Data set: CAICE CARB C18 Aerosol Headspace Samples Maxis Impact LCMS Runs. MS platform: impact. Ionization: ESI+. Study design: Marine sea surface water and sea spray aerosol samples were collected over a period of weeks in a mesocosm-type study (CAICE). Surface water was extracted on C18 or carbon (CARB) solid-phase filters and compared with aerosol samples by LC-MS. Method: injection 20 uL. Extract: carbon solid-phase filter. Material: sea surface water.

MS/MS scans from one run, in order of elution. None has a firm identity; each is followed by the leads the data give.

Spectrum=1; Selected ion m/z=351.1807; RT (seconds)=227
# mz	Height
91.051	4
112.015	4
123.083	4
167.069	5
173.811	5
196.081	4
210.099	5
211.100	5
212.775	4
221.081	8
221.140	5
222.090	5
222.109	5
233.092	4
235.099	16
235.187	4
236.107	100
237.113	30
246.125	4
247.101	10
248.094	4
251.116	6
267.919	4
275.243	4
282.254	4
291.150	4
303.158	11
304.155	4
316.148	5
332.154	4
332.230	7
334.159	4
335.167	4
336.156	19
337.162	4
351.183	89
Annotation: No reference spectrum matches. Tentative formulas, best first: C20H23N4O2+, score 0.29.

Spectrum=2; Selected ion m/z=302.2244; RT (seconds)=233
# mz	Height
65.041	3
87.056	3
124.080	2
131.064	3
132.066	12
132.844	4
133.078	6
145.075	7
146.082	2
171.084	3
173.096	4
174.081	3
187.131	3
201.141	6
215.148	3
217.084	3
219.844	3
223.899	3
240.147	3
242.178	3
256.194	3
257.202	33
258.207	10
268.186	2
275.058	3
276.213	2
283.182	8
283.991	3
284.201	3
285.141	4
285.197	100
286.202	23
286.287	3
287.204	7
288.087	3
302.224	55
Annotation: C18H28N3O+; most likely C18H27N3O as [M+H]+. No structure assigned.
Candidates for C18H27N3O [M+H]+, with the chance of each: NC(=O)CCCCCCCCCCc1nc2ccccc2[nH]1 (in silico) 21%; other 79%
Fragment ions: 302.224: C18H28N3O+ precursor; 285.197: C18H25N2O+ (loss of NH3); 257.202: C17H25N2+ (loss of CH3NO); 145.075: C9H9N2+; 133.078: C8H9N2+

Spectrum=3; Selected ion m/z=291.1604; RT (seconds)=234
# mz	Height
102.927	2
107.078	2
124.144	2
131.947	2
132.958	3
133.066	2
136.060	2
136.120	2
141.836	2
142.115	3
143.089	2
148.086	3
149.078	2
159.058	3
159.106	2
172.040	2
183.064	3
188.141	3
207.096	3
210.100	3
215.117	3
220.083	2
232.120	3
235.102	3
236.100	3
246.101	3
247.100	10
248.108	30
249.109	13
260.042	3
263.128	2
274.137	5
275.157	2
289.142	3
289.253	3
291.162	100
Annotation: C18H19N4+; most likely C18H18N4 as [M+H]+. No structure assigned. A better scan would help confirm this.
Candidates for C18H18N4 [M+H]+, with the chance of each: spiro[1,3-dihydroimidazo[4,5-b]phenazine-2,1'-cyclohexane], c1ccc2nc3cc4c(cc3nc2c1)NC1(CCCCC1)N4 19%; other 81%
Fragment ions: 291.162: C18H19N4+ precursor; 274.137: C18H16N3+ (loss of NH3); 263.128: C16H15N4+ (loss of C2H4); 247.100: C15H11N4+ (loss of C3H8); 246.101: C16H12N3+ (loss of C2H7N); 148.086: C8H10N3+

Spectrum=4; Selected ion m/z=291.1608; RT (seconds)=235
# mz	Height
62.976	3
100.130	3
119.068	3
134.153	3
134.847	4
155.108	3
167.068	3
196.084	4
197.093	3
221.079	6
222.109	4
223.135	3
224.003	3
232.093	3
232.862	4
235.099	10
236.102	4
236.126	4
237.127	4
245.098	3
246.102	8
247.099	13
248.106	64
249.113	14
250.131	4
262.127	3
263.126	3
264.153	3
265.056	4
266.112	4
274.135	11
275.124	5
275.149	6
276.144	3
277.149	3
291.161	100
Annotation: C18H19N4+; most likely C18H18N4 as [M+H]+. No structure assigned. A better scan would help confirm this.
Candidates for C18H18N4 [M+H]+, with the chance of each: spiro[1,3-dihydroimidazo[4,5-b]phenazine-2,1'-cyclohexane], c1ccc2nc3cc4c(cc3nc2c1)NC1(CCCCC1)N4 19%; other 81%
Fragment ions: 291.161: C18H19N4+ precursor; 274.135: C18H16N3+ (loss of NH3); 249.113: C15H13N4+ (loss of C3H6); 247.099: C15H11N4+ (loss of C3H8); 246.102: C16H12N3+ (loss of C2H7N); 235.099: C14H11N4+ (loss of C4H8)

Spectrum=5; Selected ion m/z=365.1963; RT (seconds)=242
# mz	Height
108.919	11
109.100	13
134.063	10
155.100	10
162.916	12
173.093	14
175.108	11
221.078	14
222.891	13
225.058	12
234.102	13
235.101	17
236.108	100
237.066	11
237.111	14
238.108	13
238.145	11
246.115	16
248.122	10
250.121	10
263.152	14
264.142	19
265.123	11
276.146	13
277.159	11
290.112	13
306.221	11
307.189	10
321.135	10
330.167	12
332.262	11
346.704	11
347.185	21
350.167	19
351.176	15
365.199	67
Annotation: C21H25N4O2+; most likely C21H24N4O2 as [M+H]+. No structure assigned. A better scan would help confirm this.
Fragment ions: 365.199: C21H25N4O2+ precursor; 347.185: C21H23N4O+ (loss of H2O); 321.135: C18H17N4O2+ (loss of C3H8); 307.189: C19H23N4+ (loss of C2H2O2); 265.123: C18H17O2+; 250.121: C17H16NO+; 237.066: C14H9N2O2+; 236.108: C16H14NO+; 234.102: C15H12N3+; 109.100: C8H13+

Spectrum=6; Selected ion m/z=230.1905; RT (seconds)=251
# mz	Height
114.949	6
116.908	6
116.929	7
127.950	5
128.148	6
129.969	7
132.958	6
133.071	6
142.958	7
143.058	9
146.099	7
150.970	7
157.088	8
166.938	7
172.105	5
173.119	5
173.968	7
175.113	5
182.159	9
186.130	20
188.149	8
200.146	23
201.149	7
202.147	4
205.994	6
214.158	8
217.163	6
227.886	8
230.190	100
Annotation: Tentative composition C16H24N+. A better scan would help confirm this.

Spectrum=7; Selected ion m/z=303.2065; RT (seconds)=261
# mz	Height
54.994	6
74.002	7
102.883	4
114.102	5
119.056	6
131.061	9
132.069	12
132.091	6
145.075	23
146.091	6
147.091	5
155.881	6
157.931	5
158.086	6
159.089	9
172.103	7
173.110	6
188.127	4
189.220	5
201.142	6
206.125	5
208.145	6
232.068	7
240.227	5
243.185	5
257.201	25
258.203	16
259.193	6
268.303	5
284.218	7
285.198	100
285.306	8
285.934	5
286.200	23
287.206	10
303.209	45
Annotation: C18H27N2O2+; most likely C18H26N2O2 as [M+H]+. No structure assigned. A better scan would help confirm this.
Fragment ions: 303.209: C18H27N2O2+ precursor; 285.198: C18H25N2O+ (loss of H2O); 257.201: C17H25N2+ (loss of CH2O2); 243.185: C16H23N2+ (loss of C2H4O2); 147.091: C9H11N2+; 145.075: C9H9N2+; 131.061: C8H7N2+

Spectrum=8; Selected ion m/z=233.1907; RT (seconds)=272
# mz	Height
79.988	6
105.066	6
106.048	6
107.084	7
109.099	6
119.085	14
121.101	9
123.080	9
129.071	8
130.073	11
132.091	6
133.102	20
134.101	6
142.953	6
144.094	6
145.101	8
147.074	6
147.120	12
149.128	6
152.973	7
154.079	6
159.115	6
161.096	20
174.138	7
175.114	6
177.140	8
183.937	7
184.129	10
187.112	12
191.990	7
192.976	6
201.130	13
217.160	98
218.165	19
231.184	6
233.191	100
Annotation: Tentative composition C16H25O+.
Fragment ions: 217.160: C15H21O+ (loss of CH4); 161.096: C11H13O+ (loss of C5H12); 159.115: C12H15+ (loss of C4H10O); 145.101: C11H13+ (loss of C5H12O); 133.102: C10H13+; 123.080: C8H11O+; 121.101: C9H13+; 119.085: C9H11+; 107.084: C8H11+

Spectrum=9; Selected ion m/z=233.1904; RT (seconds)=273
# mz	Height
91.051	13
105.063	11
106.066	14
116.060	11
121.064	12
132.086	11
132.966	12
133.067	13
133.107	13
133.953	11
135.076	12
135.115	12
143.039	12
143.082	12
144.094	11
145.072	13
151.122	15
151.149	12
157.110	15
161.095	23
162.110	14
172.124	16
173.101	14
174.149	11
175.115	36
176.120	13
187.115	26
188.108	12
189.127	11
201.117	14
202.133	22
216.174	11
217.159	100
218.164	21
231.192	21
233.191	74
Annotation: Tentative composition C16H25O+. Much of the strong signal is not assigned to this ion.

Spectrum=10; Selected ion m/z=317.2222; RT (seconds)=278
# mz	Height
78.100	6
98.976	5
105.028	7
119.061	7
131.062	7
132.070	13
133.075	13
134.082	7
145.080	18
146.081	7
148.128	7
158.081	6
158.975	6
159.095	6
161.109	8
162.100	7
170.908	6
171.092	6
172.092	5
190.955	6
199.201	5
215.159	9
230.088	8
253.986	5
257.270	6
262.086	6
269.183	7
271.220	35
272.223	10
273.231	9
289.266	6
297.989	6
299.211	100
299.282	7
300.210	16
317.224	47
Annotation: C19H29N2O2+; most likely C19H28N2O2 as [M+H]+. No structure assigned. A better scan would help confirm this.
Candidates for C19H28N2O2 [M+H]+, with the chance of each: O=C(O)CCCCCCCCCCCc1nc2ccccc2[nH]1 (in silico) 19%; other 81%
Fragment ions: 317.224: C19H29N2O2+ precursor; 299.211: C19H27N2O+ (loss of H2O); 273.231: C18H29N2+ (loss of CO2); 271.220: C18H27N2+ (loss of CH2O2); 171.092: C11H11N2+; 161.109: C10H13N2+; 133.075: C8H9N2+; 131.062: C8H7N2+; 119.061: C7H7N2+

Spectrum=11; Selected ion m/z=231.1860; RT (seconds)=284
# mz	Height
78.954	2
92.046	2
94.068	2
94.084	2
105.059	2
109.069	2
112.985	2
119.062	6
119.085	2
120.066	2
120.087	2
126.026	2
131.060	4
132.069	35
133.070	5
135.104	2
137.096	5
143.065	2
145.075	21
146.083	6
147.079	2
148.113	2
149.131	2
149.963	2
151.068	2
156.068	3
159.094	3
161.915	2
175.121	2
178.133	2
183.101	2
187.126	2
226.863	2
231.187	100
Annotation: C15H23N2+; most likely C15H22N2 as [M+H]+. No structure assigned. A better scan would help confirm this.
Fragment ions: 231.187: C15H23N2+ precursor; 175.121: C11H15N2+ (loss of C4H8); 149.131: C11H17+ (loss of C4H6N2); 148.113: C10H14N+ (loss of C5H9N); 145.075: C9H9N2+ (loss of C6H14); 131.060: C8H7N2+; 119.085: C9H11+; 119.062: C7H7N2+

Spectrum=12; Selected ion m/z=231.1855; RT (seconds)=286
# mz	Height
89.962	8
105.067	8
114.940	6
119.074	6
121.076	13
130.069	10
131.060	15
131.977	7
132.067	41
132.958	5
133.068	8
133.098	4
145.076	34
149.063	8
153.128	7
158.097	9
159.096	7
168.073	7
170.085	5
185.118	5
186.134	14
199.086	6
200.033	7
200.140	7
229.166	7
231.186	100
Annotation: Tentative composition C15H23N2+.

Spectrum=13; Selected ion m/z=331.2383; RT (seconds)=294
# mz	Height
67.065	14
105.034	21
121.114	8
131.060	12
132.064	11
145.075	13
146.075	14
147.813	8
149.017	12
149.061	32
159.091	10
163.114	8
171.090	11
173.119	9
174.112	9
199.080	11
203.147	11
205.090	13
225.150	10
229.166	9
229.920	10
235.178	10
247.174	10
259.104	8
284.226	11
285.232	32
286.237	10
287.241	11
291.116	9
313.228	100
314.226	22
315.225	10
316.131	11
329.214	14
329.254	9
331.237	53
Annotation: Tentative composition C20H31N2O2+.
Fragment ions: 331.237: C20H31N2O2+ precursor; 313.228: C20H29N2O+ (loss of H2O); 285.232: C19H29N2+ (loss of CH2O2); 171.090: C11H11N2+; 159.091: C10H11N2+; 149.061: C9H9O2+; 145.075: C9H9N2+; 131.060: C8H7N2+; 105.034: C7H5O+

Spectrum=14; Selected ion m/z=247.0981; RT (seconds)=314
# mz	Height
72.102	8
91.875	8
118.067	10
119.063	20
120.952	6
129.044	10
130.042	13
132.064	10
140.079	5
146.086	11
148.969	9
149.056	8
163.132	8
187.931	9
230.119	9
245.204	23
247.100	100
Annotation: Tentative composition C15H11N4+. A better scan would help confirm this.

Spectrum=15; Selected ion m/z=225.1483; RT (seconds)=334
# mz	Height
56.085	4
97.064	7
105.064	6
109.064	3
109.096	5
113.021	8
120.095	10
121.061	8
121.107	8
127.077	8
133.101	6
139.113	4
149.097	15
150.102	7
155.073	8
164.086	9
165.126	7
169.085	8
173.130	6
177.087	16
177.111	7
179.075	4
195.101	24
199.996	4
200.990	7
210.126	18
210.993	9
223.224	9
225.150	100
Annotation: Tentative composition C13H21O3+.

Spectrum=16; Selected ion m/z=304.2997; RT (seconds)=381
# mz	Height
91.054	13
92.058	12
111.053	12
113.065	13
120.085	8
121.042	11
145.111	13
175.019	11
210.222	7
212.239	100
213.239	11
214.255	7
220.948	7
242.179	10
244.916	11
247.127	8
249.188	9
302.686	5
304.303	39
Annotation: Tentatively Benzododecinium, CCCCCCCCCCCC[N+](C)(C)Cc1ccccc1 or a related isomer (C21H38N, [M]+). Class: Benzene and substituted derivatives.
Candidates for C21H38N [M]+, with the chance of each: Benzododecinium, CCCCCCCCCCCC[N+](C)(C)Cc1ccccc1 47%; benzyl-decyl-diethylazanium, CCCCCCCCCC[N+](CC)(CC)Cc1ccccc1 6%; other 47%
Fragment ions: 304.303: C21H38N+ precursor; 214.255: C14H32N+ (loss of C7H6); 212.239: C14H30N+ (loss of C7H8); 210.222: C14H28N+ (loss of C7H10); 91.054: C7H7+
